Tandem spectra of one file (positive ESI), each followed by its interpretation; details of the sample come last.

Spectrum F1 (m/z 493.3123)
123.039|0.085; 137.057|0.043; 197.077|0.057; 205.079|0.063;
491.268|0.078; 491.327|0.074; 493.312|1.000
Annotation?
Tentative composition C26H46NaO7+. This scan alone may not settle the call. Eluted at 11.9 min.

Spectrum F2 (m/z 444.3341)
121.063|0.467 = C8H9O+; 123.042|0.236; 165.091|0.264 = C10H13O2+; 197.077|0.213;
209.112|0.242; 237.110|0.169 = C13H17O4+; 277.138|0.173; 329.161|0.158;
444.339|1.000
What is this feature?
C24H46NO6+; most likely C24H42O6 as [M+NH4]+. No structure assigned. This scan alone may not settle the call. Estimated probability 0.77. Eluted at 9.6 min.
Structure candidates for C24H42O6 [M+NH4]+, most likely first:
CC(C)(C)CC(C)(C)c1ccc(OCCOCCOCCOCCOCCO)cc1 0.22
CCCCCCCCc1ccc(OCCOCCOCCOCCOCCO)cc1 0.03
other 0.75

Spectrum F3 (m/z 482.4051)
89.059|0.708; 133.084|1.000; 134.086|0.063; 151.095|0.050 = C6H15O4+;
177.112|0.233; 195.122|0.076 = C8H19O5+; 239.145|0.124; 283.176|0.459 = C12H27O7+;
284.176|0.074
Which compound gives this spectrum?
C25H56NO7+; most likely C25H52O7 as [M+NH4]+. No structure assigned. Likely class: Organooxygen compounds. Estimated probability 0.89. Eluted at 7.5 min.
Structure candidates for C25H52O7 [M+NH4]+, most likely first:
CCCCCCCCCCCCCOCCOCCOCCOCCOCCOCCO 0.27
CCCCCCCCCCCC(C)OCCOCCOCCOCCOCCOCCO (in silico) 0.08
other 0.65

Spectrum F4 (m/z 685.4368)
496.272|0.009; 497.273|0.005; 553.340|0.006; 609.399|0.007 = C36H59NaO4P+;
685.438|1.000 = C42H63NaO4P+ (precursor)
Best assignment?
[M+Na]+ of C42H63O4P, probably Tris(2,4-di-tert-butylphenyl)phosphate, CC(C)(C)c1ccc(OP(=O)(Oc2ccc(C(C)(C)C)cc2C(C)(C)C)Oc2ccc(C(C)(C)C)cc2C(C)(C)C)c(C(C)(C)C)c1. Likely class: Organic phosphoric acids and derivatives. Another ion of the same compound would help confirm this. Estimated probability 0.75. Eluted at 10.9 min.

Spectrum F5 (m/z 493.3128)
89.058|0.064; 97.063|0.048 = C4H10NaO+; 123.042|0.120; 193.082|0.055 = C9H14NaO3+;
195.099|0.049 = C9H16NaO3+; 233.112|0.055 = C12H18NaO3+; 251.126|0.062; 293.137|0.053 = C14H22NaO5+;
309.814|0.058; 336.793|0.052; 433.296|0.055 = C26H41O5+; 491.317|0.056;
493.313|1.000 = C26H46NaO7+ (precursor)
What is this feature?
Tentative composition C26H46NaO7+. This scan alone may not settle the call. Estimated probability 0.68. Eluted at 10.9 min.

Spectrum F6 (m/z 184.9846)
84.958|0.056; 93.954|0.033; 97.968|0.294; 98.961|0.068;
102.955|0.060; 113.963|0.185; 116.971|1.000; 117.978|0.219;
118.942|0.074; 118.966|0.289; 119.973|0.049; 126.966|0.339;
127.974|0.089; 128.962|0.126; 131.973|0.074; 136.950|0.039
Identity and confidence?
Likely inorganic or metal-containing ion. Estimated probability 0.80. Eluted at 12.2 min.

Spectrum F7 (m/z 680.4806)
123.041|0.042; 181.085|0.095; 251.123|0.046; 439.203|0.282 = C26H32O4P+;
440.207|0.103; 495.264|1.000 = C30H40O4P+; 496.269|0.377; 497.273|0.103;
551.328|0.953 = C34H48O4P+; 552.334|0.356; 607.393|0.891 = C38H56O4P+; 608.392|0.429;
609.396|0.078; 663.456|0.270 = C42H64O4P+; 664.462|0.230; 665.461|0.064;
677.474|0.105; 678.449|0.046
Which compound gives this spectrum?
[M+NH4]+ of C42H63O4P, probably Tris(2,4-di-tert-butylphenyl)phosphate, CC(C)(C)c1ccc(OP(=O)(Oc2ccc(C(C)(C)C)cc2C(C)(C)C)Oc2ccc(C(C)(C)C)cc2C(C)(C)C)c(C(C)(C)C)c1. Likely class: Organic phosphoric acids and derivatives. Estimated probability 0.80. Eluted at 10.9 min.
Structure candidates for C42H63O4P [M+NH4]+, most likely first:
Tris(2,4-di-tert-butylphenyl)phosphate, CC(C)(C)c1ccc(OP(=O)(Oc2ccc(C(C)(C)C)cc2C(C)(C)C)Oc2ccc(C(C)(C)C)cc2C(C)(C)C)c(C(C)(C)C)c1 0.80
other 0.20

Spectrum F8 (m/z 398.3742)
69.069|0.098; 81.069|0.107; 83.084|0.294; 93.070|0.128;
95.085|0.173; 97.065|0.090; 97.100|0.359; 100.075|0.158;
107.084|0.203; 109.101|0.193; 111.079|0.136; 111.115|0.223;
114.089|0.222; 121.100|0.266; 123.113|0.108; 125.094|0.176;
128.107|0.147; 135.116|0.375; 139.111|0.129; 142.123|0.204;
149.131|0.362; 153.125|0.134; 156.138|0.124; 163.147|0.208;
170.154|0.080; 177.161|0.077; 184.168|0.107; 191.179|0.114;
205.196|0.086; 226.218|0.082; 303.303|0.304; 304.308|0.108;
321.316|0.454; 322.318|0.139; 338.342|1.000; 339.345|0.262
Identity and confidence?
By mass alone: 135.116 C10H15+, 111.115 C8H15+, 109.101 C8H13+, 97.100 C7H13+, 95.085 C7H11+, 93.070 C7H9+, 83.084 C6H11+, 69.069 C5H9+. Tentative formulas, best first: C23H48N3O2+ (87% of fragment height). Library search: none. Eluted at 9.1 min.

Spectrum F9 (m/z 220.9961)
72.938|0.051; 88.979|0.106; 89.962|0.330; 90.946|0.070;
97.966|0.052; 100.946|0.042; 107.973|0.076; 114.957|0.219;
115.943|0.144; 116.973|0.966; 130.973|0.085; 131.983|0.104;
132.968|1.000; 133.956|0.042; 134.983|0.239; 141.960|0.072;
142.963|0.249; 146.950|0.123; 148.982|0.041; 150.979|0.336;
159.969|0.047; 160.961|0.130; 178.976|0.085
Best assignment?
Likely inorganic or metal-containing ion. Estimated probability 0.80. Eluted at 12.3 min.

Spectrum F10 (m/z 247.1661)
107.059|0.074 = C6H7N2+; 124.086|1.000 = C6H10N3+; 125.089|0.040; 148.086|0.248 = C8H10N3+;
165.113|0.117 = C8H13N4+
What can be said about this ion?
Tentative composition C12H19N6+. Estimated probability 0.74. Eluted at 12.1 min.

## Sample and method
Acquired on: maXis
Study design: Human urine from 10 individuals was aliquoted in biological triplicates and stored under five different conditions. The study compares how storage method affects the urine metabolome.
Run type: blank
Title: Urine Storage Study 5.16.22
MassIVE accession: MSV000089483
